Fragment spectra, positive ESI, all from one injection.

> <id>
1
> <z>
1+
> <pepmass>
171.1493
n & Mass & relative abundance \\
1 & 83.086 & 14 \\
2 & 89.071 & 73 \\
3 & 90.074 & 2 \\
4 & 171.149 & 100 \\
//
Fragments with one fitting formula: 89.071 C3H9N2O+, 83.086 C6H11+. No formula scored well. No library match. RT = 8 s

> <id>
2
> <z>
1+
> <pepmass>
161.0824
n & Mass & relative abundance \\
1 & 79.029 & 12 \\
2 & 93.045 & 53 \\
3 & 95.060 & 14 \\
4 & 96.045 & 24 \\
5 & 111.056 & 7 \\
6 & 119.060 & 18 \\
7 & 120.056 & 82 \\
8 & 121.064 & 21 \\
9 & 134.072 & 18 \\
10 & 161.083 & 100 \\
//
No formula scored well. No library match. RT = 18 s

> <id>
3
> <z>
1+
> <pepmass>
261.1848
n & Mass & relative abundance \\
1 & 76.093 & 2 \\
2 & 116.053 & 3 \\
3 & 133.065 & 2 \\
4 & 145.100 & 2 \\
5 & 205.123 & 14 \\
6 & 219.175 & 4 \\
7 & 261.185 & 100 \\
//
No formula scored well. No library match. RT = 19 s

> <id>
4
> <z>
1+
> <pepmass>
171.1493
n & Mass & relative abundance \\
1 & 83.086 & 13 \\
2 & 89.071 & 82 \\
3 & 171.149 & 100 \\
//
Fragments with one fitting formula: 89.071 C3H9N2O+, 83.086 C6H11+. No formula scored well. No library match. RT = 24 s

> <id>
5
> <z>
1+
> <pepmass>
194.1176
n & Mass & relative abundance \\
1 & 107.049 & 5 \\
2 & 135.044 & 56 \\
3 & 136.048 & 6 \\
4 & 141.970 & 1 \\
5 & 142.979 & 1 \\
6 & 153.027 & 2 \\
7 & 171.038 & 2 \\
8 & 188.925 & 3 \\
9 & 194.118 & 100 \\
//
No formula scored well. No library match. RT = 30 s

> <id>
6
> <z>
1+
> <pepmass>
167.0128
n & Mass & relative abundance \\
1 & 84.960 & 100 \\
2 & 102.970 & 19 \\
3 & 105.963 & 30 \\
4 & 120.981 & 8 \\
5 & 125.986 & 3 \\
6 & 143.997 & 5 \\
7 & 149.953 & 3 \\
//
Likely inorganic or metal-containing ion. (p = 0.80). RT = 33 s

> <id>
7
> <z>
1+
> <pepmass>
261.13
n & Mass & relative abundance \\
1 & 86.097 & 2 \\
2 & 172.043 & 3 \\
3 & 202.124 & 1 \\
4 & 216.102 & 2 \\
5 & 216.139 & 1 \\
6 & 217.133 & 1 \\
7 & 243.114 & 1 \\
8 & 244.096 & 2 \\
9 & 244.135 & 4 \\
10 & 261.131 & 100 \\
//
Fragments with one fitting formula: 86.097 C5H12N+. No formula scored well. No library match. RT = 39 s

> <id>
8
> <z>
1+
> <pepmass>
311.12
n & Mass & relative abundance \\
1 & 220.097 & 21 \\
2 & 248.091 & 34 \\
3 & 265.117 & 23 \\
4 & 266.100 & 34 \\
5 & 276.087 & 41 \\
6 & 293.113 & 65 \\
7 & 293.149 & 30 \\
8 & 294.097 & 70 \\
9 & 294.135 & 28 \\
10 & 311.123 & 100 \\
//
No formula scored well. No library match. RT = 43 s

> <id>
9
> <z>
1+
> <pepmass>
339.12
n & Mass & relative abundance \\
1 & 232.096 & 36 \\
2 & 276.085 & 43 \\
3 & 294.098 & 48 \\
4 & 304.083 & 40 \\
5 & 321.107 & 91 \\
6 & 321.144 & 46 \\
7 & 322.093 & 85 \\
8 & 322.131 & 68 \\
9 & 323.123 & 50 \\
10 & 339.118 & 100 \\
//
No formula scored well. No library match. RT = 43 s

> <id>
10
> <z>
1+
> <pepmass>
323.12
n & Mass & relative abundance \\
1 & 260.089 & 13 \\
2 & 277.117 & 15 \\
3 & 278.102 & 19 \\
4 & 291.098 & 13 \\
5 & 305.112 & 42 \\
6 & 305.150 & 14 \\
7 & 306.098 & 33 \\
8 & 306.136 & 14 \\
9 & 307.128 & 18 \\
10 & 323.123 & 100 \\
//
No formula scored well. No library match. RT = 43 s

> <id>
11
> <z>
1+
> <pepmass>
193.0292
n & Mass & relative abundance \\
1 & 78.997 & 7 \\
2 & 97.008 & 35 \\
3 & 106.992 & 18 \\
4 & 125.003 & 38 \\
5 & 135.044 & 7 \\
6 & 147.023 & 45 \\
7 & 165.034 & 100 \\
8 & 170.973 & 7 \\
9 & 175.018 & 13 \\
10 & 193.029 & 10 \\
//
No formula scored well. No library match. RT = 45 s

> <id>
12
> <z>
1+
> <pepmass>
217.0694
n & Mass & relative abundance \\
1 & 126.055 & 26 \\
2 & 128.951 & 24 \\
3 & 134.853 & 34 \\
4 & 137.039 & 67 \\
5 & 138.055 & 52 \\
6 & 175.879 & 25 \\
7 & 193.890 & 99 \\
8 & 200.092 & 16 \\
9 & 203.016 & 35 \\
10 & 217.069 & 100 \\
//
No formula scored well. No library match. RT = 45 s

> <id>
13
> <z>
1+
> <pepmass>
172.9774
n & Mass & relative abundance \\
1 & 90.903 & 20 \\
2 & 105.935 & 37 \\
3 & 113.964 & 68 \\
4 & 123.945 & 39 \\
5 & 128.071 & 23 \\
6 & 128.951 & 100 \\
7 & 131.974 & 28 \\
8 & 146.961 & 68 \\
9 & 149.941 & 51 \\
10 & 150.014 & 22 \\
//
Likely inorganic or metal-containing ion. (p = 0.80). RT = 45 s

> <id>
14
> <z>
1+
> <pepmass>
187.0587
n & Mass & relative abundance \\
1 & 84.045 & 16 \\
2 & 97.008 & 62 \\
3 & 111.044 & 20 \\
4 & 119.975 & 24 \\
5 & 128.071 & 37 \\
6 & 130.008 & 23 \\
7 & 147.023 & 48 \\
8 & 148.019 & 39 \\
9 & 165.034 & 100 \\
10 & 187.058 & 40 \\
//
Fragments with one fitting formula: 84.045 C4H6NO+. No formula scored well. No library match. RT = 45 s

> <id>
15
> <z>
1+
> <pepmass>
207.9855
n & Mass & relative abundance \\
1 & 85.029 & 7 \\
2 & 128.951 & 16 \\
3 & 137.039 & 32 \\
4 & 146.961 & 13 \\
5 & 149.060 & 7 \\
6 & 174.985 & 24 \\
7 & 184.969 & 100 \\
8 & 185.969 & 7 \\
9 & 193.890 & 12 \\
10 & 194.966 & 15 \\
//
Likely inorganic or metal-containing ion. (p = 0.80). RT = 48 s

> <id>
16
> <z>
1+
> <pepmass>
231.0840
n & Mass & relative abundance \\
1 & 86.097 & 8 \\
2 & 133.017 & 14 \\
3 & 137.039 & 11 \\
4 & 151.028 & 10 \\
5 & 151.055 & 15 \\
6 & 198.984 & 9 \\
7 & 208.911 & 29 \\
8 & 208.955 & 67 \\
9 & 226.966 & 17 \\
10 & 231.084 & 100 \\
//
Likely inorganic or metal-containing ion. This scan alone may not settle the call. (p = 0.78). RT = 48 s

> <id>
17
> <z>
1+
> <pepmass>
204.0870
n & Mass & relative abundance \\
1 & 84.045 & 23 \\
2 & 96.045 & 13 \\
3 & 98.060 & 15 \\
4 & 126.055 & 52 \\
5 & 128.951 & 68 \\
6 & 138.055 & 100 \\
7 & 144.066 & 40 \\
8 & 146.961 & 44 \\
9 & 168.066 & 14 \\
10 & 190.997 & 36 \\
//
Fragments with one fitting formula: 144.066 C6H10NO3+, 84.045 C4H6NO+. No formula scored well. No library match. RT = 48 s

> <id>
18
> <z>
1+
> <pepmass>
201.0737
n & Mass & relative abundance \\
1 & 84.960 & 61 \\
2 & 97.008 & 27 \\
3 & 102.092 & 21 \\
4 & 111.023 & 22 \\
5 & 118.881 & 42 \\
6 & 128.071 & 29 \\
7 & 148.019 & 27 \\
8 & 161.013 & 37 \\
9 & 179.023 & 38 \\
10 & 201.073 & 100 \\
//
Reads as calcium adduct ion (CaC7H17N2S+). (p = 0.51). RT = 49 s

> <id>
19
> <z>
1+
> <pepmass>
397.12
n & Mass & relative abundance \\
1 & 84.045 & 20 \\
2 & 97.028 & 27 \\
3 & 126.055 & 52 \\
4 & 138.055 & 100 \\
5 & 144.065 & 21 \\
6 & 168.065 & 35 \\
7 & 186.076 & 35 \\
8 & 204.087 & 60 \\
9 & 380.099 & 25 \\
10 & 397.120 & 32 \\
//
Fragments with one fitting formula: 144.065 C6H10NO3+, 84.045 C4H6NO+. No formula scored well. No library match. RT = 52 s

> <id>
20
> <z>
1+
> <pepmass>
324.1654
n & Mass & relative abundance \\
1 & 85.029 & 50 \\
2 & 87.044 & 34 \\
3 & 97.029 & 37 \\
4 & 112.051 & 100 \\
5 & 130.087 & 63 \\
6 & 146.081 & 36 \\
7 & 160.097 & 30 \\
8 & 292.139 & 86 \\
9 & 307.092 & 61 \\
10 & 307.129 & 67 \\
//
Fragments with one fitting formula: 146.081 C6H12NO3+, 87.044 C4H7O2+, 85.029 C4H5O2+. No formula scored well. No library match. RT = 54 s

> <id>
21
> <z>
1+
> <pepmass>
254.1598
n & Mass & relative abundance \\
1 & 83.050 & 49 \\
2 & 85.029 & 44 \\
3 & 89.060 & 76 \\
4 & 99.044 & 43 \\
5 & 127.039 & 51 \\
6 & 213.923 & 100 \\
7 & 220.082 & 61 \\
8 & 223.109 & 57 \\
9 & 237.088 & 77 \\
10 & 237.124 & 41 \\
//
Likely inorganic or metal-containing ion. This scan alone may not settle the call. (p = 0.78). RT = 54 s

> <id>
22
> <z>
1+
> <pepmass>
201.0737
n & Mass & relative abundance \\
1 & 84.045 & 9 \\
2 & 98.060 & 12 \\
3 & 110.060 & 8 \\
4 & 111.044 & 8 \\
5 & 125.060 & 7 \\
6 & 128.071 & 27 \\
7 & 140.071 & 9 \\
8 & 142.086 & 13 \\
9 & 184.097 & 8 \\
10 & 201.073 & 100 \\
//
Fragments with one fitting formula: 84.045 C4H6NO+. No formula scored well. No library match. RT = 55 s

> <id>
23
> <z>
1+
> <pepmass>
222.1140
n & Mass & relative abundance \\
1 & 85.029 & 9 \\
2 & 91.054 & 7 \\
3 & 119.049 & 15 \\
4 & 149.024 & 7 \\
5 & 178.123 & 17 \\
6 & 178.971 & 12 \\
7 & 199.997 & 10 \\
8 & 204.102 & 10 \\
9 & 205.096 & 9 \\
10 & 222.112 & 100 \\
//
Fragments with one fitting formula: 91.054 C7H7+, 85.029 C4H5O2+. No formula scored well. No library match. RT = 55 s

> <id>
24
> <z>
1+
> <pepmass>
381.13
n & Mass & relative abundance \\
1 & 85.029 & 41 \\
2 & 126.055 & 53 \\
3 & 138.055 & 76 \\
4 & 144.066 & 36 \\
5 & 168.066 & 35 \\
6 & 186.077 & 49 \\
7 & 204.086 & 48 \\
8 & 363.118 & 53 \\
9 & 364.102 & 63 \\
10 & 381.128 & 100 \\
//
Fragments with one fitting formula: 144.066 C6H10NO3+, 85.029 C4H5O2+. No formula scored well. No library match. RT = 56 s

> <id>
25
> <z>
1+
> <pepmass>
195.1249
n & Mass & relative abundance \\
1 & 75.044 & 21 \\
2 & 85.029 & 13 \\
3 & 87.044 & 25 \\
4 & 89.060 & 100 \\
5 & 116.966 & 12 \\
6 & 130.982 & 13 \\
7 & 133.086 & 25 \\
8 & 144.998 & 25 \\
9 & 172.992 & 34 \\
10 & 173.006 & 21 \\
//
Fragments with one fitting formula: 75.044 C3H7O2+. No formula scored well. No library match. RT = 56 s

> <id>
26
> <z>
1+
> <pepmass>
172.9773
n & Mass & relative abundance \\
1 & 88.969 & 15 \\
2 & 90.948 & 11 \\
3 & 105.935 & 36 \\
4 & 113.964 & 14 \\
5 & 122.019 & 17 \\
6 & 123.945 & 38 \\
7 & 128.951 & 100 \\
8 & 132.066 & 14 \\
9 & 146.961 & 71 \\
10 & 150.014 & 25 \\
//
Likely inorganic or metal-containing ion. (p = 0.80). RT = 57 s

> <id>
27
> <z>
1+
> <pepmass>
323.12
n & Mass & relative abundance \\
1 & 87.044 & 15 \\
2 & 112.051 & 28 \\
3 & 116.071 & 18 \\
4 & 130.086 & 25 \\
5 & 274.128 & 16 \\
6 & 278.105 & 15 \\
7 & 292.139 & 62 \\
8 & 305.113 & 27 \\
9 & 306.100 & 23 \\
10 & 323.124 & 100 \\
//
Fragments with one fitting formula: 116.071 C5H10NO2+, 87.044 C4H7O2+. No formula scored well. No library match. RT = 57 s

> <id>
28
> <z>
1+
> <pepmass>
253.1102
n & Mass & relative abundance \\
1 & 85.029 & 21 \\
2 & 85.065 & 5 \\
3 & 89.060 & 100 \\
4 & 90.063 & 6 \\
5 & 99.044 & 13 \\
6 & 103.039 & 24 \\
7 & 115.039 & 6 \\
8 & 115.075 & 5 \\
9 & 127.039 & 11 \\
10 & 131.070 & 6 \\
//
Fragments with one fitting formula: 103.039 C4H7O3+, 89.060 C4H9O2+. No formula scored well. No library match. RT = 57 s

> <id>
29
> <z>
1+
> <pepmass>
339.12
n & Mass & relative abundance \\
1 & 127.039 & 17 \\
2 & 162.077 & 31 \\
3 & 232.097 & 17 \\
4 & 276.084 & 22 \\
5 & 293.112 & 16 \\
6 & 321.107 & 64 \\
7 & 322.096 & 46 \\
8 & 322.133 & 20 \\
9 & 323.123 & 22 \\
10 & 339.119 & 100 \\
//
No formula scored well. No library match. RT = 57 s

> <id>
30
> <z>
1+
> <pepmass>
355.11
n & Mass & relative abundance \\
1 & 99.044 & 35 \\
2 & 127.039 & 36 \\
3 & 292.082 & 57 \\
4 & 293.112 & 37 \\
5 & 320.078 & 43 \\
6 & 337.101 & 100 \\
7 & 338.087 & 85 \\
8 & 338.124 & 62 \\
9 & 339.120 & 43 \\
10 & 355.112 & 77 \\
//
No formula scored well. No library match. RT = 58 s

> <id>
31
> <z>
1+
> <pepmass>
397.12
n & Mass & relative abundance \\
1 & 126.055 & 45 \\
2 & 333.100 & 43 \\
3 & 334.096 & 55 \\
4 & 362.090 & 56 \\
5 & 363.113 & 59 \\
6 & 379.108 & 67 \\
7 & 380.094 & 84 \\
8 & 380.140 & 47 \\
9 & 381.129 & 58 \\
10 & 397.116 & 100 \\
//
No formula scored well. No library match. RT = 58 s

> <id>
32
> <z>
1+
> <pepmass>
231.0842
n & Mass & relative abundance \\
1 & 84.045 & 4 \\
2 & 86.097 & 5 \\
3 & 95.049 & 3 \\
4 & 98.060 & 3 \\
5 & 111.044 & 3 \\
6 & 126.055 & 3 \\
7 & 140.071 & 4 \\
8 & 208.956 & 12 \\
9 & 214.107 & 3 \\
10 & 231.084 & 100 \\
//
Likely inorganic or metal-containing ion. This scan alone may not settle the call. (p = 0.78). RT = 59 s

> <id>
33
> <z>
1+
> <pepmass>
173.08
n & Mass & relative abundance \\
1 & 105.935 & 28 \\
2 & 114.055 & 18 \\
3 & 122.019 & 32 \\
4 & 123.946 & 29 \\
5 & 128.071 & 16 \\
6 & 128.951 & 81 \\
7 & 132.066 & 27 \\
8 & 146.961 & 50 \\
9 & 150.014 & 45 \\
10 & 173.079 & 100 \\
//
Fragments with one fitting formula: 132.066 C5H10NO3+, 114.055 C5H8NO2+. No formula scored well. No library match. RT = 59 s

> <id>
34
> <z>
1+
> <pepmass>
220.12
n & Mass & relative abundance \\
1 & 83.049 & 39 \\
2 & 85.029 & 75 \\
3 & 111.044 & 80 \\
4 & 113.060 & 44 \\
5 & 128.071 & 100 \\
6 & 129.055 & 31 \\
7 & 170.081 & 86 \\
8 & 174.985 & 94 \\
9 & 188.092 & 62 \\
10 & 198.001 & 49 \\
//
Fragments with one fitting formula: 85.029 C4H5O2+. No formula scored well. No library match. RT = 60 s

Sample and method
Source given for the study: environmental samples
Acquired on: Q Exactive
Preparation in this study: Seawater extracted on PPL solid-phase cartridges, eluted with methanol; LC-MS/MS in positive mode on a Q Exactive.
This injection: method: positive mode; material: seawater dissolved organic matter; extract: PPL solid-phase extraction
Project: Marine DOM Hawaii K-Bay Survey
